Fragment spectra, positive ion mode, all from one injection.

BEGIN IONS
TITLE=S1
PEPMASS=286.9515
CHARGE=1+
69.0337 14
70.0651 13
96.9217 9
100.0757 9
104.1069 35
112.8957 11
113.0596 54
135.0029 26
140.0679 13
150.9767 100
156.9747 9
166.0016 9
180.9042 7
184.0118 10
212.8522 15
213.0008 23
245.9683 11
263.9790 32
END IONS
By mass alone: 70.0651 C4H8N+, 69.0337 C4H5O+. RT 0.3 min.

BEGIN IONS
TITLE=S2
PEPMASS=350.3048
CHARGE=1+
55.0546 5 C4H7+
57.0702 4 C4H9+
62.0603 100 C2H8NO+
67.0544 17 C5H7+
69.0700 6 C5H9+
79.0542 10 C6H7+
81.0699 17 C6H9+
91.0541 6 C7H7+
93.0699 12 C7H9+
95.0856 15 C7H11+
107.0855 6 C8H11+
109.1012 7 C8H13+
121.1012 7 C9H13+
END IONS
A weak lead: NAE 20:3, C22H39NO2, [M+H]+. Estimated probability 0.51. RT 3.2 min.

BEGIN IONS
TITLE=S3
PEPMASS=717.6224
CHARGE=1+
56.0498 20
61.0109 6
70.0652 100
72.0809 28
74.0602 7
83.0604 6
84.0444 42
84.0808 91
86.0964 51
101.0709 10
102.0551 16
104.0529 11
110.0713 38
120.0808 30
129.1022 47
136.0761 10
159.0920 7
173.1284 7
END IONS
By mass alone: 173.1284 C8H17N2O2+, 159.0920 C10H11N2+, 136.0761 C8H10NO+, 129.1022 C6H13N2O+, 120.0808 C8H10N+, 110.0713 C5H8N3+, 102.0551 C4H8NO2+, 101.0709 C4H9N2O+, 86.0964 C5H12N+, 84.0808 C5H10N+, 84.0444 C4H6NO+, 83.0604 C4H7N2+, 74.0602 C3H8NO+, 72.0809 C4H10N+, 70.0652 C4H8N+, 56.0498 C3H6N+. Often a marker: 120.0808 (phenylalanine immonium), 110.0713 (histidine immonium), 86.0964 (leucine or isoleucine immonium); isomers are possible. RT 6.2 min.

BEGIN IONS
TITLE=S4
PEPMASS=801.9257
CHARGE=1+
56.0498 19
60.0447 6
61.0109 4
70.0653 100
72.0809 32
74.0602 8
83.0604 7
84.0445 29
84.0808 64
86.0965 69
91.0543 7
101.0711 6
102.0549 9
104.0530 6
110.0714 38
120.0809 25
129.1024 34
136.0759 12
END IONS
By mass alone: 136.0759 C8H10NO+, 129.1024 C6H13N2O+, 120.0809 C8H10N+, 110.0714 C5H8N3+, 102.0549 C4H8NO2+, 101.0711 C4H9N2O+, 91.0543 C7H7+, 86.0965 C5H12N+, 84.0808 C5H10N+, 84.0445 C4H6NO+, 83.0604 C4H7N2+, 74.0602 C3H8NO+, 72.0809 C4H10N+, 70.0653 C4H8N+, 60.0447 C2H6NO+, 56.0498 C3H6N+. Often a marker: 120.0809 (phenylalanine immonium), 110.0714 (histidine immonium), 86.0965 (leucine or isoleucine immonium); isomers are possible. RT 6.0 min.

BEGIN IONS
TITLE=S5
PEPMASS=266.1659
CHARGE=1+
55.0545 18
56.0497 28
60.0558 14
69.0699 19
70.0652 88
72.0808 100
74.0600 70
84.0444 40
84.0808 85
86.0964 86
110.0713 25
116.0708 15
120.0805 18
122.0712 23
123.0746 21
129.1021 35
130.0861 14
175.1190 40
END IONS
By mass alone: 129.1021 C6H13N2O+, 122.0712 C6H8N3+, 120.0805 C8H10N+, 110.0713 C5H8N3+, 86.0964 C5H12N+, 84.0808 C5H10N+, 72.0808 C4H10N+, 70.0652 C4H8N+, 69.0699 C5H9+, 56.0497 C3H6N+, 55.0545 C4H7+. Often a marker: 120.0805 (phenylalanine immonium), 110.0713 (histidine immonium), 86.0964 (leucine or isoleucine immonium); isomers are possible. RT 0.7 min.

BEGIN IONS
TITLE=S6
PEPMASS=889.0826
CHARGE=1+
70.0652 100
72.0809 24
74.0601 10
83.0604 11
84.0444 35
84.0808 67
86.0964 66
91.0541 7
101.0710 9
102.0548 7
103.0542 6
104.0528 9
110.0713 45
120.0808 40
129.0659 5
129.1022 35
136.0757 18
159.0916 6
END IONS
By mass alone: 159.0916 C10H11N2+, 136.0757 C8H10NO+, 129.1022 C6H13N2O+, 120.0808 C8H10N+, 110.0713 C5H8N3+, 103.0542 C8H7+, 102.0548 C4H8NO2+, 101.0710 C4H9N2O+, 91.0541 C7H7+, 86.0964 C5H12N+, 84.0808 C5H10N+, 84.0444 C4H6NO+, 83.0604 C4H7N2+, 74.0601 C3H8NO+, 72.0809 C4H10N+, 70.0652 C4H8N+. Often a marker: 136.0757 (tyrosine immonium), 120.0808 (phenylalanine immonium), 110.0713 (histidine immonium); isomers are possible. RT 6.1 min.

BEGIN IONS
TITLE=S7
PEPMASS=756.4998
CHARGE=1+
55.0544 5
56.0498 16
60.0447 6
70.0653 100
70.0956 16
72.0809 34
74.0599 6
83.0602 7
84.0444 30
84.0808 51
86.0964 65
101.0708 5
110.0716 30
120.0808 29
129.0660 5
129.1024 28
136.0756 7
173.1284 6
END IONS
Candidate ion formulas, none certain: C39H70N3O11+ 0.62. If C39H70N3O11+: peaks explained: 173.1284 C8H17N2O2+, 136.0756 C8H10NO+, 129.1024 C6H13N2O+, 129.0660 C5H9N2O2+, 120.0808 C8H10N+, 110.0716 C5H8N3+, 101.0708 C4H9N2O+, 86.0964 C5H12N+, 84.0808 C5H10N+, 84.0444 C4H6NO+, 83.0602 C4H7N2+, 74.0599 C3H8NO+, 72.0809 C4H10N+, 70.0653 C4H8N+, 60.0447 C2H6NO+, 56.0498 C3H6N+, 55.0544 C4H7+. RT 5.9 min.

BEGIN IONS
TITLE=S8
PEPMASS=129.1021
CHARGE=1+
55.0181 5 C3H3O+ (loss of C3H10N2)
55.0545 10 C4H7+ (loss of C2H6N2O)
56.0497 8 C3H6N+ (loss of C3H7NO)
57.0338 5 C3H5O+ (loss of C3H8N2)
58.0654 6 C3H8N+ (loss of C3H5NO)
83.0491 7 C5H7O+ (loss of CH6N2)
83.0603 14 C4H7N2+ (loss of C2H6O)
83.0682 8
84.0443 100 C4H6NO+ (loss of C2H7N)
84.0807 22 C5H10N+ (loss of CH3NO)
101.0709 5 C4H9N2O+ (loss of C2H4)
129.1022 6 C6H13N2O+ precursor
END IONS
Ion C6H13N2O+, likely [M+H]+ of C6H12N2O; structure open. Estimated probability 0.83. RT 0.2 min.
Structure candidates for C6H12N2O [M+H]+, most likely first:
- 5-(dimethylamino)pyrrolidin-2-one, CN(C)C1CCC(=O)N1 (10%)
- 4-(dimethylamino)but-2-enamide, CN(C)CC=CC(N)=O (3%)
- something else (87%)

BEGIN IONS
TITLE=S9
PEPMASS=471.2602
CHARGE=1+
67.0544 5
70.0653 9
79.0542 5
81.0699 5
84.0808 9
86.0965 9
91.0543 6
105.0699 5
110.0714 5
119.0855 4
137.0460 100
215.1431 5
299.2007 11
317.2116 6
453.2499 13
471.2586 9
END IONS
Precursor loses H2O to 453.2499. Candidate ion formulas, none certain: C25H35N4O5+ 0.74. The first would be C25H34N4O5 as [M+H]+. If C25H35N4O5+: main product ions: 453.2499 C25H33N4O4+, 317.2116 C20H29O3+, 299.2007 C20H27O2+, 215.1431 C15H19O+, 137.0460 C5H5N4O+, 119.0855 C9H11+, 110.0714 C5H8N3+, 105.0699 C8H9+, 91.0543 C7H7+, 86.0965 C5H12N+, 84.0808 C5H10N+, 81.0699 C6H9+, 79.0542 C6H7+, 70.0653 C4H8N+, 67.0544 C5H7+. RT 2.6 min.

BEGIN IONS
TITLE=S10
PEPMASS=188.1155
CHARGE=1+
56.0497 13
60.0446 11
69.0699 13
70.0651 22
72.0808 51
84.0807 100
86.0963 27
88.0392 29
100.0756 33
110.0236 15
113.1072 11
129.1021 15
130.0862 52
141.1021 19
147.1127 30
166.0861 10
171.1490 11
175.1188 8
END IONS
By mass alone: 147.1127 C6H15N2O2+, 141.1021 C7H13N2O+, 130.0862 C6H12NO2+, 129.1021 C6H13N2O+, 113.1072 C6H13N2+, 86.0963 C5H12N+, 84.0807 C5H10N+, 72.0808 C4H10N+, 70.0651 C4H8N+, 69.0699 C5H9+, 56.0497 C3H6N+. Often a marker: 86.0963 (leucine or isoleucine immonium), 84.0807 (lysine or pipecolate immonium), 70.0651 (proline immonium); isomers are possible. RT 0.4 min.

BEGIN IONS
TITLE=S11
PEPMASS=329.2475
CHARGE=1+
67.0545 31 C5H7+
79.0545 28 C6H7+
81.0701 47 C6H9+
91.0543 15 C7H7+
93.0699 42 C7H9+
95.0854 27 C7H11+
105.0701 15 C8H9+
107.0855 15 C8H11+
119.0856 13 C9H11+
121.1010 35 C9H13+
131.0854 32 C10H11+
133.1013 16 C10H13+
145.1013 25 C11H13+
159.1168 12 C12H15+
175.1485 14 C13H19+
188.8971 10
256.9439 11
329.2467 100 C22H33O2+ precursor
END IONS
Likely the lipid FA 22:5;O (C22H34O3, [M+H-H2O]+). Estimated probability 0.80. RT 7.0 min.

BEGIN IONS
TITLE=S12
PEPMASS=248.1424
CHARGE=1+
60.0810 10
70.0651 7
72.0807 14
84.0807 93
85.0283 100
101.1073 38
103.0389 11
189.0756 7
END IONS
By mass alone: 101.1073 C5H13N2+, 85.0283 C4H5O2+, 84.0807 C5H10N+, 72.0807 C4H10N+, 70.0651 C4H8N+, 60.0810 C3H10N+. Often a marker: 85.0283 (the acylcarnitine marker), 84.0807 (lysine or pipecolate immonium); isomers are possible. Candidate ion formulas, none certain: C10H22N3O2S+ 0.45. RT 0.4 min.

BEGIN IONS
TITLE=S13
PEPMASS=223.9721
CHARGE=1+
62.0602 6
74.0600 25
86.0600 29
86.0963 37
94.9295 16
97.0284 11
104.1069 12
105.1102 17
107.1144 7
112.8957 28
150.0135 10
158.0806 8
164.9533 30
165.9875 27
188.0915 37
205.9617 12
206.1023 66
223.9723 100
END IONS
Precursor loses H2O to 205.9617, C5H7NO3 to 94.9295. RT 0.3 min.

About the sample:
Species: Mus musculus
Instrument: Q Exactive
This injection: material: small intestine tissue; setting: ileum; time: 89 days post infection; method: C8 reverse phase, positive mode, Q Exactive ddMS2; health: Chagas disease; treatment: Trypanosoma cruzi infection; distance from anus: 15 cm
Dataset: Mice GIMap Small-Intestine Positive
MassIVE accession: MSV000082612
